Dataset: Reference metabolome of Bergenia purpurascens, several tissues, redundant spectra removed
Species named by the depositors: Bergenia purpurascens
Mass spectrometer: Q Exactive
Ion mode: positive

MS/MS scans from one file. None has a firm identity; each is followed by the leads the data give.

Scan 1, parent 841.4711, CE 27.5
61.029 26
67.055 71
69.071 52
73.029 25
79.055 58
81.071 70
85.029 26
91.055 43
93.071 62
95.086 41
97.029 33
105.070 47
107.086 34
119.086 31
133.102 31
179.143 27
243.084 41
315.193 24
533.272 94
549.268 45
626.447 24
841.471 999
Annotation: By mass alone: 133.102 C10H13+, 119.086 C9H11+, 107.086 C8H11+, 105.070 C8H9+, 95.086 C7H11+, 93.071 C7H9+, 91.055 C7H7+. Commonly read as 91.055 (benzyl or tropylium), though other structures fit.

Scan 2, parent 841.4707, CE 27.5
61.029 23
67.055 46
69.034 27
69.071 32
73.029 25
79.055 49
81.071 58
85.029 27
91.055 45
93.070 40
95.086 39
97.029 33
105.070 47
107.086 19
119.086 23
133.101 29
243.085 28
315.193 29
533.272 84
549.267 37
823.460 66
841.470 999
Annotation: Losses from the precursor: H2O to 823.460. By mass alone: 133.101 C10H13+, 119.086 C9H11+, 105.070 C8H9+, 97.029 C5H5O2+, 95.086 C7H11+, 93.070 C7H9+, 85.029 C4H5O2+.

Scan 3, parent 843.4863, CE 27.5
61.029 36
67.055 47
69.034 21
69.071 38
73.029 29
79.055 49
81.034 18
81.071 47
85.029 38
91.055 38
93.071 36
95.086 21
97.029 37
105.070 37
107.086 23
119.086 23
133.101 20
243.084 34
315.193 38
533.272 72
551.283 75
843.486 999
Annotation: By mass alone: 133.101 C10H13+, 119.086 C9H11+, 107.086 C8H11+, 105.070 C8H9+, 95.086 C7H11+.

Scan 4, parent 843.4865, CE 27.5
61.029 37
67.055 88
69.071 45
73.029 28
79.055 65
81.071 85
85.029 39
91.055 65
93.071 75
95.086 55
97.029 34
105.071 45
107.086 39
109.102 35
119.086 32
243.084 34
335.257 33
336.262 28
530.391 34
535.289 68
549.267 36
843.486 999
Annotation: By mass alone: 119.086 C9H11+, 109.102 C8H13+, 107.086 C8H11+, 105.071 C8H9+, 97.029 C5H5O2+, 95.086 C7H11+, 93.071 C7H9+.

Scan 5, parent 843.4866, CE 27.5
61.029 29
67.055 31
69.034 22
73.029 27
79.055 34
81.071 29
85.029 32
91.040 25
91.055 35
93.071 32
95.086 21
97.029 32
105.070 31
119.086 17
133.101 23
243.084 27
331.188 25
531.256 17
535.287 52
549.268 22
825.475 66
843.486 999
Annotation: Losses from the precursor: H2O to 825.475. By mass alone: 133.101 C10H13+, 119.086 C9H11+, 105.070 C8H9+, 97.029 C5H5O2+, 91.055 C7H7+, 91.040 C3H7O3+, 81.071 C6H9+. Commonly read as 91.055 (benzyl or tropylium), though other structures fit.

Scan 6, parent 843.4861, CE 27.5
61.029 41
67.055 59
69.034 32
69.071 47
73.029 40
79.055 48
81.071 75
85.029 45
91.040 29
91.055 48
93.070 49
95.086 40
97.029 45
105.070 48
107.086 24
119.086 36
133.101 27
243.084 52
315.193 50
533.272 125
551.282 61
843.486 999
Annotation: By mass alone: 133.101 C10H13+, 119.086 C9H11+, 107.086 C8H11+, 105.070 C8H9+, 97.029 C5H5O2+, 95.086 C7H11+, 93.070 C7H9+, 91.055 C7H7+. Commonly read as 91.055 (benzyl or tropylium), though other structures fit.

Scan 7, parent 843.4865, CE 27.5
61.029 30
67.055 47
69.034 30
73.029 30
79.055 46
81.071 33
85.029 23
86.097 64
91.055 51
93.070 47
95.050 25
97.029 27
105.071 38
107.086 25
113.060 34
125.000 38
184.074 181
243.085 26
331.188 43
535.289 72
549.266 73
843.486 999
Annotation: By mass alone: 113.060 C6H9O2+, 107.086 C8H11+, 93.070 C7H9+, 85.029 C4H5O2+.

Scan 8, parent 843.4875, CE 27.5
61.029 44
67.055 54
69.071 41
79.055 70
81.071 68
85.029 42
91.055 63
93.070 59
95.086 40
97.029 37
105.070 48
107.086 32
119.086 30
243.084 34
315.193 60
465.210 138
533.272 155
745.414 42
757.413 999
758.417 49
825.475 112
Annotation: Losses from the precursor: H2O to 825.475. By mass alone: 93.070 C7H9+, 91.055 C7H7+.
